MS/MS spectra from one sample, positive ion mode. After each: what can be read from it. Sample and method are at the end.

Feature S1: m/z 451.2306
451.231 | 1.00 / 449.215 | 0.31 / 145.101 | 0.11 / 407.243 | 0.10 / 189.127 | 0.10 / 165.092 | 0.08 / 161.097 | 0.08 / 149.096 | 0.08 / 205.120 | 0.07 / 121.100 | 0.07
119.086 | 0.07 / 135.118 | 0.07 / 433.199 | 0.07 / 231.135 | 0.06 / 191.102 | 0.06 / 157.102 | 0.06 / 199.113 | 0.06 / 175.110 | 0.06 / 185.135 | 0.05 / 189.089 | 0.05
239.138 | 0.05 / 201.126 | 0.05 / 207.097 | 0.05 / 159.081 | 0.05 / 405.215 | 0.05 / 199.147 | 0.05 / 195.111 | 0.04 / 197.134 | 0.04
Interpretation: The ion is C22H36NaO8+. This scan alone may not settle the call. Retention 3.7 min.

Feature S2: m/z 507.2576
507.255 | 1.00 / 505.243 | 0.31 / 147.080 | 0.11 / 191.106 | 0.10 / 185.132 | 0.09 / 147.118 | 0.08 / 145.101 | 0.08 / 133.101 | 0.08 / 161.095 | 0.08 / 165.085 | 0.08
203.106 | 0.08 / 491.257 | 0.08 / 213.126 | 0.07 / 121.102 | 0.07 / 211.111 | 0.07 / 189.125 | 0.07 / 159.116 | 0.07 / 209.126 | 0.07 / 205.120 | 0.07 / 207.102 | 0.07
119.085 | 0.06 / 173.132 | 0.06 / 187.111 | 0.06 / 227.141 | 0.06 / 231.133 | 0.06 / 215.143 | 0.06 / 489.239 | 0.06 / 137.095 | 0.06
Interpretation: Tentative composition C27H39O9+. Retention 3.8 min.

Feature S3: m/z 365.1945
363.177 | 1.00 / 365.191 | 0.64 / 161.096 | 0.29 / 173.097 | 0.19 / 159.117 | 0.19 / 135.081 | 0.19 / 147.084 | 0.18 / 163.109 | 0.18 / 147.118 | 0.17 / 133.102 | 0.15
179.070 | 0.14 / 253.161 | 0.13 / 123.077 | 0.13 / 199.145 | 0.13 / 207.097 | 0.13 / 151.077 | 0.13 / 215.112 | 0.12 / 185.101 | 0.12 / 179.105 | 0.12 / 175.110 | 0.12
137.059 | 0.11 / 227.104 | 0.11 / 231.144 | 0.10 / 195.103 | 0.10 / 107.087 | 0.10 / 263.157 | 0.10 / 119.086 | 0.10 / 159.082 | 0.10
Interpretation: Fragments with one fitting formula: 159.117 C12H15+, 135.081 C9H11O+, 119.086 C9H11+. Retention 3.8 min.

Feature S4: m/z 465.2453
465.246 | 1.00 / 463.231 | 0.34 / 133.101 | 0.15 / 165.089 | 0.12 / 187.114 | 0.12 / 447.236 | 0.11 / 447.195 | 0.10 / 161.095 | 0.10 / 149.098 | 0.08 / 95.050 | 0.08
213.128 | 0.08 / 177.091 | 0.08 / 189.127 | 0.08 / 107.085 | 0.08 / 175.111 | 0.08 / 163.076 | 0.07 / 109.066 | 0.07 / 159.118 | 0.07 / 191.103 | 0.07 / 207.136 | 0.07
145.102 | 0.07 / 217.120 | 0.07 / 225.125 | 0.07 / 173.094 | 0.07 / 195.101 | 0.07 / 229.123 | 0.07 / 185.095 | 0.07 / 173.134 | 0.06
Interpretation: The ion is C25H37O8+. This scan alone may not settle the call. Retention 3.9 min.

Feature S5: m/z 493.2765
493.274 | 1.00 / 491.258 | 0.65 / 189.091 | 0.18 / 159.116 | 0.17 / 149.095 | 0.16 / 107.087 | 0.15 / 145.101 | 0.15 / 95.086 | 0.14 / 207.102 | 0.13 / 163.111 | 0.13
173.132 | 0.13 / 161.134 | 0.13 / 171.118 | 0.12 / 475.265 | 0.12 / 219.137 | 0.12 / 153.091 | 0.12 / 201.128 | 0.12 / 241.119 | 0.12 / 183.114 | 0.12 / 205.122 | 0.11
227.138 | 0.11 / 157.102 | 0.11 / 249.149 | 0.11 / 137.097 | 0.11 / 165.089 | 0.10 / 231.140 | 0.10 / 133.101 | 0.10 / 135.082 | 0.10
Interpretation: Tentative composition C25H42NaO8+. This scan alone may not settle the call. (p = 0.82). Retention 3.9 min.
Peak formulas, by exact mass: 95.086: C7H11+ | 153.091: C9H13O2+ | 157.102: C12H13+ | 163.111: C11H15O+ | 165.089: C8H14NaO2+ | 173.132: C13H17+ | 189.091: C12H13O2+ | 201.128: C14H17O+ | 205.122: C13H17O2+ | 207.102: C12H15O3+ | 219.137: C14H19O2+ | 241.119: C14H18NaO2+ | 249.149: C15H21O3+ | 475.265: C25H40NaO7+ (H2O lost) | 493.274: precursor

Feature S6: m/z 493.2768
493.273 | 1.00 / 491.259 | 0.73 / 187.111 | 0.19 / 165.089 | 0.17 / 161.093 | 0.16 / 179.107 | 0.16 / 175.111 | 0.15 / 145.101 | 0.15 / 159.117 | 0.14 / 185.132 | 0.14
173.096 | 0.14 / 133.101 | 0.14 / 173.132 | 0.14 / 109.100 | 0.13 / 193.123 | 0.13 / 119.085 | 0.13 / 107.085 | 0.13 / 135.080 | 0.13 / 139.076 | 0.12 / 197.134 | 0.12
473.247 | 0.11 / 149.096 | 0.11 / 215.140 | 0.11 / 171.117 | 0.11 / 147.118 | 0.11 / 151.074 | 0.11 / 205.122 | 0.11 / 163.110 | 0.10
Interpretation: Fragments with one fitting formula: 173.132 C13H17+, 171.117 C13H15+, 159.117 C12H15+, 149.096 C10H13O+, 107.085 C8H11+. Retention 3.9 min.

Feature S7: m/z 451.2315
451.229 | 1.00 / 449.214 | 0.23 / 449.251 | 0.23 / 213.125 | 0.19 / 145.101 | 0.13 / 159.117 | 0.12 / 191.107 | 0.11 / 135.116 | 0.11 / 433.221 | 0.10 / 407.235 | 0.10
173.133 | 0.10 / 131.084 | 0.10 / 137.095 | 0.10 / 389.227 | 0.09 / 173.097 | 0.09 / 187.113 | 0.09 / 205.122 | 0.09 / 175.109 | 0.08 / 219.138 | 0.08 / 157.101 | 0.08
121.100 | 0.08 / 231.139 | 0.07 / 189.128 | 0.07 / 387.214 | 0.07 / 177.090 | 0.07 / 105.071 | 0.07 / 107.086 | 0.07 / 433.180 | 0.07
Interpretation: Tentative composition C24H35O8+. (p = 0.75). Retention 3.9 min.
Peak formulas, by exact mass: 105.071: C8H9+ | 107.086: C8H11+ | 135.116: C10H15+ | 137.095: C9H13O+ | 157.101: C12H13+ | 159.117: C12H15+ | 173.097: C12H13O+ | 173.133: C13H17+ | 177.090: C11H13O2+ | 191.107: C12H15O2+ | 205.122: C13H17O2+ | 219.138: C14H19O2+ | 231.139: C15H19O2+ | 433.221: C24H33O7+ (H2O lost) | 451.229: precursor
Candidates for C24H34O8 [M+H]+, with the chance of each: Ajugalide C, CC(=O)OCC12C(OC(C)=O)CC(C)C(C)(CC(O)C3=CC(=O)OC3)C1CCCC21CO1: 14% | not listed: 86%

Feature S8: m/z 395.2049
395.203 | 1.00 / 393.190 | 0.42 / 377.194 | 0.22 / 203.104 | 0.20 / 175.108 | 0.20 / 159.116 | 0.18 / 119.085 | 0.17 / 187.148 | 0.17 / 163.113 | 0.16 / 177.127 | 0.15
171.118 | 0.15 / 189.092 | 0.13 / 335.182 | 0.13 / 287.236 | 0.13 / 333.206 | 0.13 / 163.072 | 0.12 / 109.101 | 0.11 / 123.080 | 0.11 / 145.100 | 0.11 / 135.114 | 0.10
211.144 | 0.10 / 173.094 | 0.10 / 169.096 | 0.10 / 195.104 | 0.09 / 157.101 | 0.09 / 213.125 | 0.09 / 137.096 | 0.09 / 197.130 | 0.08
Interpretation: Precursor loses H2O to 377.194. Fragments with one fitting formula: 159.116 C12H15+, 157.101 C12H13+, 137.096 C9H13O+, 119.085 C9H11+, 109.101 C8H13+. Retention 3.8 min.

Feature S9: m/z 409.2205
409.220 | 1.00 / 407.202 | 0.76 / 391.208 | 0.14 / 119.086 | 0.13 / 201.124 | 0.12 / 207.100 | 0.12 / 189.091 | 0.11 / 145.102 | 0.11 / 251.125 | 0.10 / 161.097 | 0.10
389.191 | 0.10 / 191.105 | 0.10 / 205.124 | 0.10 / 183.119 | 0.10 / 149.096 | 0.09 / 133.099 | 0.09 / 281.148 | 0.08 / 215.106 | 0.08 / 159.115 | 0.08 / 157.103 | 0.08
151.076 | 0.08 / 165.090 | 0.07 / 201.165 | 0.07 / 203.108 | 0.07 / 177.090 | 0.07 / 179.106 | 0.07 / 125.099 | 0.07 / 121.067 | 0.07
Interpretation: Tentative composition C22H33O7+. This scan alone may not settle the call. Retention 3.8 min.

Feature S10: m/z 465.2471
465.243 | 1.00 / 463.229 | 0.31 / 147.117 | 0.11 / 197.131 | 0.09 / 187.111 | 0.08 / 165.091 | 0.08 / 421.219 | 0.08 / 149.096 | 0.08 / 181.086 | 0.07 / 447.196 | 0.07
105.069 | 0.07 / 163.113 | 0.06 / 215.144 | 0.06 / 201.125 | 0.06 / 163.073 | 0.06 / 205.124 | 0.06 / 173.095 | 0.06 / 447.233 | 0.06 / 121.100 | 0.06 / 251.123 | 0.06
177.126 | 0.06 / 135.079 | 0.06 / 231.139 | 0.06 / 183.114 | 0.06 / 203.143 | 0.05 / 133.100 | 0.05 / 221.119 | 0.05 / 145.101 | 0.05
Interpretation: Tentative composition C23H38NaO8+. This scan alone may not settle the call. (p = 0.88). Retention 3.8 min.
Peak formulas, by exact mass: 105.069: C8H9+ | 147.117: C11H15+ | 149.096: C10H13O+ | 163.073: C8H12NaO2+ | 165.091: C10H13O2+ | 177.126: C10H18NaO+ | 181.086: C10H13O3+ | 187.111: C13H15O+ | 201.125: C12H18NaO+ | 203.143: C14H19O+ | 215.144: C15H19O+ | 231.139: C15H19O2+ | 421.219: C21H34NaO7+ (C2H4O lost) | 447.233: C23H36NaO7+ (H2O lost) | 465.243: precursor

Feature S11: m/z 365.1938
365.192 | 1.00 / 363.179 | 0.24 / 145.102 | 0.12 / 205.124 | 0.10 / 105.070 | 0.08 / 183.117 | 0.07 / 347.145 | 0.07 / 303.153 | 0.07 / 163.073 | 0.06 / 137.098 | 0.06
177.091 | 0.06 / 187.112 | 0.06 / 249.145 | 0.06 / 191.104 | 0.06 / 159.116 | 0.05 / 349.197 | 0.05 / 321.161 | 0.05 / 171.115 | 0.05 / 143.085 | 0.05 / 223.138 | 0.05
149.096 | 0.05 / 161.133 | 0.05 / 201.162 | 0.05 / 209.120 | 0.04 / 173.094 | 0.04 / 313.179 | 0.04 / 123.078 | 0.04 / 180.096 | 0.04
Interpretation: Tentative composition C18H30NaO6+. This scan alone may not settle the call. Retention 3.7 min.

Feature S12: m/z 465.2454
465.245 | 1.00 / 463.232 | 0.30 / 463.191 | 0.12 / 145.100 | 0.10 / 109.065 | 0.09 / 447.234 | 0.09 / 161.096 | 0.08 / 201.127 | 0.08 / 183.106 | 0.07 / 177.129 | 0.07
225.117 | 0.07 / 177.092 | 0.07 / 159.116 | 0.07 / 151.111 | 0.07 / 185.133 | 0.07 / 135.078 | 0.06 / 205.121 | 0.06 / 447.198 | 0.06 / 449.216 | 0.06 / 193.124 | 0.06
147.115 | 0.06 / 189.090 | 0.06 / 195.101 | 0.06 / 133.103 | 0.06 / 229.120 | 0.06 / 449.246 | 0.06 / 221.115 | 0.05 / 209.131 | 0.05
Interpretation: Tentative composition C23H38NaO8+. This scan alone may not settle the call. (p = 0.81). Retention 3.7 min.
Peak formulas, by exact mass: 109.065: C7H9O+ | 135.078: C7H12NaO+ | 151.111: C10H15O+ | 159.116: C12H15+ | 161.096: C11H13O+ | 185.133: C14H17+ | 189.090: C12H13O2+ | 195.101: C11H15O3+ | 201.127: C14H17O+ | 205.121: C13H17O2+ | 221.115: C11H18NaO3+ | 229.120: C13H18NaO2+ | 447.234: C23H36NaO7+ (H2O lost) | 449.216: C22H34NaO8+ (CH4 lost) | 465.245: precursor

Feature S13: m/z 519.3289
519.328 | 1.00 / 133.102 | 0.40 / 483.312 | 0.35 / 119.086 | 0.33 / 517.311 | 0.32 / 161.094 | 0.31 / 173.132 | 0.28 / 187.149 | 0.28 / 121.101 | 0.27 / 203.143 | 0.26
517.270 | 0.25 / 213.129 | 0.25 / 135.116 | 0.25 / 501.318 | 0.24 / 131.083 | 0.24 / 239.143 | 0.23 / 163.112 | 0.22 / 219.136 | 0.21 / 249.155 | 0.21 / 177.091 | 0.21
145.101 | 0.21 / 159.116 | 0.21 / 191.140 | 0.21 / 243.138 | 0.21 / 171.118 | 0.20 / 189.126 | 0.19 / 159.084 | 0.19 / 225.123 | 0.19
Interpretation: Tentative composition C28H48NaO7+. This scan alone may not settle the call. (p = 0.79). Retention 3.8 min.
Peak formulas, by exact mass: 119.086: C9H11+ | 135.116: C10H15+ | 159.116: C12H15+ | 161.094: C9H14NaO+ | 163.112: C11H15O+ | 171.118: C13H15+ | 173.132: C13H17+ | 177.091: C11H13O2+ | 187.149: C14H19+ | 189.126: C11H18NaO+ | 191.140: C11H20NaO+ | 203.143: C14H19O+ | 219.136: C12H20NaO2+ | 239.143: C17H19O+ | 243.138: C16H19O2+ | 501.318: C28H46NaO6+ (H2O lost) | 519.328: precursor

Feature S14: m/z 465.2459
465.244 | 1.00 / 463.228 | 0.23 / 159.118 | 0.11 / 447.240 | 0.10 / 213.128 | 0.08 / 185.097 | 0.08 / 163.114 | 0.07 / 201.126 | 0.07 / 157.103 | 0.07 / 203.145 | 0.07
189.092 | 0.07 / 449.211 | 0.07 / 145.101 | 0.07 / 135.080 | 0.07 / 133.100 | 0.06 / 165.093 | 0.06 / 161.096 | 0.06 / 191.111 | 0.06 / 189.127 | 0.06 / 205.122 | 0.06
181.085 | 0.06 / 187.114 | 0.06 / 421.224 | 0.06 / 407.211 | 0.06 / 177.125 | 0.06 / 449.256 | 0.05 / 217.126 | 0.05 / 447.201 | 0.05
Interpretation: Tentative composition C23H38NaO8+. Retention 3.8 min.

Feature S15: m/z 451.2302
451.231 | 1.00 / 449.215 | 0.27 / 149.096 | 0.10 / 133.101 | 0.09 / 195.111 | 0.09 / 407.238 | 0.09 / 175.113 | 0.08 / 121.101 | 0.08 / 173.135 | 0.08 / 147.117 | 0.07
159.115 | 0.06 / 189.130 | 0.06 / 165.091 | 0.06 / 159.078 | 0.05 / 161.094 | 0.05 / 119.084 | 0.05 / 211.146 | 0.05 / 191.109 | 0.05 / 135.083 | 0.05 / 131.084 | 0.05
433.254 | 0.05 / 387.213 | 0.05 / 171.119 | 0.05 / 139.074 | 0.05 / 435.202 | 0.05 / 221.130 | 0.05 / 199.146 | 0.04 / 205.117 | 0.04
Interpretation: Tentative composition C22H36NaO8+. Retention 3.8 min.

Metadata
Species: Atta texana
Mass spectrometer: maXis
This injection: extract: dichloromethane-methanol (2:1); material: fungus garden; method: C18 reversed phase LC, maXis Q-TOF, ESI positive; setting: fungus garden layer C
Project: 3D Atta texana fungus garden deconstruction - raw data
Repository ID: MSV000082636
